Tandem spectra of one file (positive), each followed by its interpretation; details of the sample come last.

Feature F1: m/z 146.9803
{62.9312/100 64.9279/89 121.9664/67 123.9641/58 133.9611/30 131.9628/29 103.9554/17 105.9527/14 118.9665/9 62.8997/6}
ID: Reads as inorganic or metal-containing ion. tR 9.7 min.

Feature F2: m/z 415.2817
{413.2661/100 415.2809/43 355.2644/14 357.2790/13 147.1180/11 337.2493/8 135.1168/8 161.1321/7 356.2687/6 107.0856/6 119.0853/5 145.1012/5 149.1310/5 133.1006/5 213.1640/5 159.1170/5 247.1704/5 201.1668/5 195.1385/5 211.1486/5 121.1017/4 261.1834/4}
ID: Composition C24H40NaO4+; not identified further. May be an in-source fragment. tR 6.1 min.

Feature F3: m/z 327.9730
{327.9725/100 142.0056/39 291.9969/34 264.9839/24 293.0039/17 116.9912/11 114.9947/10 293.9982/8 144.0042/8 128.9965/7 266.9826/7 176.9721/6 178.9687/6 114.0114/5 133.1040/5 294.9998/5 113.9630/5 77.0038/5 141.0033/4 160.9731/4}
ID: Likely formula C9H5Cl2F6NO ([M+H]+, ion C9H6Cl2F6NO+). tR 6.5 min.
Peak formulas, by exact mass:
- 114.9947 = C5H4ClO+
- 142.0056 = C6H5ClNO+ (loss of C3HClF6)
- 176.9721 = C7HClF3+ (loss of C2H5ClF3NO)
- 291.9969 = C9H5ClF6NO+ (loss of HCl)
- 293.0039 = C9H6ClF6NO+•
- 327.9725 = C9H6Cl2F6NO+ (precursor)
Structure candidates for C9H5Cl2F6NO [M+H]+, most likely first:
- 2,5-dichloro-4-(1,1,2,3,3,3-hexafluoropropoxy)aniline, Nc1cc(Cl)c(OC(F)(F)C(F)C(F)(F)F)cc1Cl 48%
- Nc1c(Cl)cc(OC(F)(F)C(F)C(F)(F)F)cc1Cl (in silico) 3%
- not listed 49%

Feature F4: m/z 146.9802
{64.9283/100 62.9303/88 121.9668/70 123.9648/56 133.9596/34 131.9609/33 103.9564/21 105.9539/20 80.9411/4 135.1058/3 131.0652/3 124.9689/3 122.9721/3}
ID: Reads as inorganic or metal-containing ion. tR 11.4 min.

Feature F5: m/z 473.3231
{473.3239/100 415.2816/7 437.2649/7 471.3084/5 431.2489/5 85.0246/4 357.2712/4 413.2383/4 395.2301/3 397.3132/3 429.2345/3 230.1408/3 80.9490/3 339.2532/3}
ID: Ion formula probably C27H46NaO5+. tR 6.2 min.

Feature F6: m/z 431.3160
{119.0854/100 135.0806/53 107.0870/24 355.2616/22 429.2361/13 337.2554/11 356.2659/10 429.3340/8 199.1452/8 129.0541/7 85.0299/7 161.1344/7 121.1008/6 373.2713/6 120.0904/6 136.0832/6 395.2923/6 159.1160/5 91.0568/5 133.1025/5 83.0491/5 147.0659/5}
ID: Composition C27H43O4+; not identified further. Likely class: Steroids and steroid derivatives. A better scan would help confirm this. tR 5.9 min.
Peak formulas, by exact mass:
- 83.0491 = C5H7O+
- 119.0854 = C9H11+
- 121.1008 = C9H13+
- 129.0541 = C6H9O3+
- 135.0806 = C9H11O+
- 147.0659 = C6H11O4+

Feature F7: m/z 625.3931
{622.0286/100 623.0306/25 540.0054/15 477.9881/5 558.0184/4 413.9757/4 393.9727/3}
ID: Ion formula probably C34H57O10+. The call may need more than this one scan. Much of the strong signal is not assigned to this ion. tR 6.8 min.

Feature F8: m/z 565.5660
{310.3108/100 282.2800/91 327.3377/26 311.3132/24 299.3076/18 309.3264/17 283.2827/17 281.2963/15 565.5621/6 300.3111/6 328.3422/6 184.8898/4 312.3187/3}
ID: [M+H]+ of C36H72N2O2; probably N-[2-(hexadecanoylamino)ethyl]octadecanamide, CCCCCCCCCCCCCCCCCC(=O)NCCNC(=O)CCCCCCCCCCCCCCC or a near isomer. Likely class: Fatty Acyls. tR 9.9 min.
Peak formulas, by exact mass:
- 281.2963 = C18H37N2+
- 282.2800 = C18H36NO+
- 309.3264 = C20H41N2+
- 310.3108 = C20H40NO+
- 327.3377 = C20H43N2O+
- 565.5621 = C36H73N2O2+ (precursor)
Structure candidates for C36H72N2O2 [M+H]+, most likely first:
- N-[2-(hexadecanoylamino)ethyl]octadecanamide, CCCCCCCCCCCCCCCCCC(=O)NCCNC(=O)CCCCCCCCCCCCCCC 73%
- not listed 27%

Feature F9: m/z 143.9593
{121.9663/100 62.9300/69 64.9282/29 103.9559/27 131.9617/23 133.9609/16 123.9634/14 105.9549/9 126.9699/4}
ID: Reads as inorganic or metal-containing ion. tR 9.7 min.

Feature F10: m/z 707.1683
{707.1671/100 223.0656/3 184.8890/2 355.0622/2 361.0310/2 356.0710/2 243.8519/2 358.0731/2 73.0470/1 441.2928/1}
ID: Reads as siloxane background ion. A better scan would help confirm this. tR 9.6 min.

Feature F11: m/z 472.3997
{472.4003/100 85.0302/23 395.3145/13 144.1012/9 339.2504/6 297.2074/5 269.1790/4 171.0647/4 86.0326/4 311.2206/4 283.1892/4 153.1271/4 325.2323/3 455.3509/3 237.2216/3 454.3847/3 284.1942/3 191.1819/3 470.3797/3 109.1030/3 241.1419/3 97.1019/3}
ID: Ion formula probably C27H54NO5+. A better scan would help confirm this. tR 6.0 min.

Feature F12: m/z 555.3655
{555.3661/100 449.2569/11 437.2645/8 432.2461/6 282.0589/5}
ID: Ion formula probably C32H52NaO6+. A better scan would help confirm this. tR 6.0 min.

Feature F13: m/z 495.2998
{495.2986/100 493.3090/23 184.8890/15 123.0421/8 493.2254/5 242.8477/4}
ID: Ion formula probably C33H39N2O2+. A better scan would help confirm this. tR 9.3 min.

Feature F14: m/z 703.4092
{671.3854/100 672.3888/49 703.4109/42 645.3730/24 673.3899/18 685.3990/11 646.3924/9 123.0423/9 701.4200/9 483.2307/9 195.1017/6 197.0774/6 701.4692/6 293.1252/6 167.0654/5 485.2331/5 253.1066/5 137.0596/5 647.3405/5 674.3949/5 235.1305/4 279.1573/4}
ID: Precursor loses H2O to 685.3990, CH4O to 671.3854. No confident formula. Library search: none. tR 10.5 min.

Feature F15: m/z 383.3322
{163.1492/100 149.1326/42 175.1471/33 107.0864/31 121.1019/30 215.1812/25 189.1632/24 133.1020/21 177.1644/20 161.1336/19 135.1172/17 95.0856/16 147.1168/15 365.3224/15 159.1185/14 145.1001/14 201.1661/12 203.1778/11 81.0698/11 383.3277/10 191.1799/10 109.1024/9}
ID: Likely formula C27H42O ([M+H]+, ion C27H43O+). Likely class: Steroids and steroid derivatives. tR 7.3 min.
Peak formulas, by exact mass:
- 81.0698 = C6H9+
- 95.0856 = C7H11+
- 107.0864 = C8H11+
- 121.1019 = C9H13+
- 133.1020 = C10H13+
- 135.1172 = C10H15+
- 147.1168 = C11H15+
- 149.1326 = C11H17+
- 161.1336 = C12H17+
- 163.1492 = C12H19+
- 177.1644 = C13H21+
- 189.1632 = C14H21+ (loss of C13H22O)
- 191.1799 = C14H23+ (loss of C13H20O)
- 365.3224 = C27H41+ (loss of H2O)
- 383.3277 = C27H43O+ (precursor)

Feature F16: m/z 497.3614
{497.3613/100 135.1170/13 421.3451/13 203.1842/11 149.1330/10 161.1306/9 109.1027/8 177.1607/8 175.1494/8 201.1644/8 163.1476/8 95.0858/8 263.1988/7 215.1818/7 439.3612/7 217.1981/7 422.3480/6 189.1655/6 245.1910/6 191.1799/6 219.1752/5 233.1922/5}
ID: Ion formula probably C32H49O4+. A better scan would help confirm this. tR 6.4 min.

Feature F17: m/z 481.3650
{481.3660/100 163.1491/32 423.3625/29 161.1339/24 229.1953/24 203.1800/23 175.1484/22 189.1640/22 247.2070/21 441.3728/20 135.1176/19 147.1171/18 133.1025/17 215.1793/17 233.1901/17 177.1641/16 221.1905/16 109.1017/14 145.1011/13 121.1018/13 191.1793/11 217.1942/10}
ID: Likely formula C30H50O3 ([M+Na]+, ion C30H50NaO3+). tR 7.3 min.
Peak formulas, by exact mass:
- 109.1017 = C8H13+
- 121.1018 = C9H13+
- 135.1176 = C10H15+
- 145.1011 = C11H13+
- 147.1171 = C11H15+
- 163.1491 = C12H19+
- 175.1484 = C13H19+
- 177.1641 = C13H21+
- 189.1640 = C14H21+
- 191.1793 = C14H23+
- 203.1800 = C15H23+
- 215.1793 = C16H23+
- 221.1905 = C15H25O+
- 229.1953 = C17H25+
- 233.1901 = C16H25O+
- 247.2070 = C17H27O+
- 423.3625 = C30H47O+ (loss of H3NaO2)
- 481.3660 = C30H50NaO3+ (precursor)

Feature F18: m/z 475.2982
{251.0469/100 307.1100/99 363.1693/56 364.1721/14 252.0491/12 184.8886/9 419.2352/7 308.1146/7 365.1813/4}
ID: Likely formula C28H43O4P ([M+H]+, ion C28H44O4P+). Likely class: Organic phosphoric acids and derivatives. tR 8.4 min.
Peak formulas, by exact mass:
- 251.0469 = C12H12O4P+
- 307.1100 = C16H20O4P+ (loss of C12H24)
- 419.2352 = C24H36O4P+ (loss of C4H8)
Structure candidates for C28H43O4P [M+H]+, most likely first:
- bis(2,4-ditert-butylphenyl) hydrogen phosphate, CC(C)(C)c1ccc(OP(=O)(O)Oc2ccc(C(C)(C)C)cc2C(C)(C)C)c(C(C)(C)C)c1 30%
- bis(2,6-ditert-butylphenyl) hydrogen phosphate, CC(C)(C)c1cccc(C(C)(C)C)c1OP(=O)(O)Oc1c(C(C)(C)C)cccc1C(C)(C)C 7%
- CC(C)(C)CC(C)(C)c1ccc(OP(=O)(O)Oc2ccc(C(C)(C)CC(C)(C)C)cc2)cc1 4%
- bis(3,5-ditert-butylphenyl) hydrogen phosphate, CC(C)(C)c1cc(OP(=O)(O)Oc2cc(C(C)(C)C)cc(C(C)(C)C)c2)cc(C(C)(C)C)c1 3%
- not listed 56%

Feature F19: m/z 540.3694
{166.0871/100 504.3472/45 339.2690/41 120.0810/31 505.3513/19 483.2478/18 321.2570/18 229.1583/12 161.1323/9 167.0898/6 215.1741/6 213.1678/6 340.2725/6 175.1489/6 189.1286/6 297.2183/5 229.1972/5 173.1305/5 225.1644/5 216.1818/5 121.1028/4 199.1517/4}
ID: Likely Phe-DCA, CC(CCC(=O)NC(Cc1ccccc1)C(=O)O)C1CCC2C3CCC4CC(O)CCC4(C)C3CC(O)C12C (C33H49NO5, [M+H]+). Likely class: Steroids and steroid derivatives. tR 6.4 min.
Peak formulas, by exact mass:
- 120.0810 = C8H10N+ phenylalanine immonium
- 161.1323 = C12H17+
- 166.0871 = C9H12NO2+ from *NC(Cc1ccccc1)C(=O)O
- 175.1489 = C13H19+
- 189.1286 = C13H17O+
- 225.1644 = C17H21+
- 229.1583 = C16H21O+
- 321.2570 = C24H33+
- 339.2690 = C24H35O+
- 504.3472 = C33H46NO3+ (loss of 2 H2O)
Structure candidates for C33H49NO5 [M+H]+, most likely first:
- Phe-DCA, CC(CCC(=O)NC(Cc1ccccc1)C(=O)O)C1CCC2C3CCC4CC(O)CCC4(C)C3CC(O)C12C 71%
- Phenylalanine conjugated chenodeoxycholic acid, CC(CCC(=O)NC(Cc1ccccc1)C(=O)O)C1CCC2C3C(O)CC4CC(O)CCC4(C)C3CCC12C 4%
- not listed 25%

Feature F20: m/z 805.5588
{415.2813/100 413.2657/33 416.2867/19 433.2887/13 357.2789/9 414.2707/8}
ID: Ion formula probably C48H78NaO8+. Likely class: Steroids and steroid derivatives. tR 6.1 min.
Peak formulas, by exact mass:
- 357.2789 = C24H37O2+
- 413.2657 = C24H38NaO4+
- 415.2813 = C24H40NaO4+
Structure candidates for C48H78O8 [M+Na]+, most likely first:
- CC(CCC(=O)OC1CCC2(C)C(C1)CC(O)C1C2CC(O)C2(C)C(C(C)CCC(=O)O)CCC12)C1CCC2C3CCC4CC(O)CCC4(C)C3CC(O)C12C 13%
- CC(CCC(=O)OC1CCC2(C)C(C1)CC(O)C1C2CC(O)C2(C)C(C(C)CCC(=O)O)CCC12)C1CCC2C3C(O)CC4CC(O)CCC4(C)C3CCC12C 11%
- not listed 76%

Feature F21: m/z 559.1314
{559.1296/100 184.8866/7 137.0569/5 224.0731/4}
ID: Ion formula probably C25H27N4O7S2+. A better scan would help confirm this. tR 8.5 min.

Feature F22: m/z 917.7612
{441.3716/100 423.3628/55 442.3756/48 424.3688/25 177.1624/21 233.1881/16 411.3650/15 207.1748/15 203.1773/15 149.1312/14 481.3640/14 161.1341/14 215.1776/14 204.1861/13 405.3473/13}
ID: Ion formula probably C60H101O6+. A better scan would help confirm this. tR 7.4 min.

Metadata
Organism: Acinonyx jubatus
Acquired on: maXis
Sample: time: Day 6; material: feces; method: C18 positive ESI maXis; health: unhealthy
Dataset: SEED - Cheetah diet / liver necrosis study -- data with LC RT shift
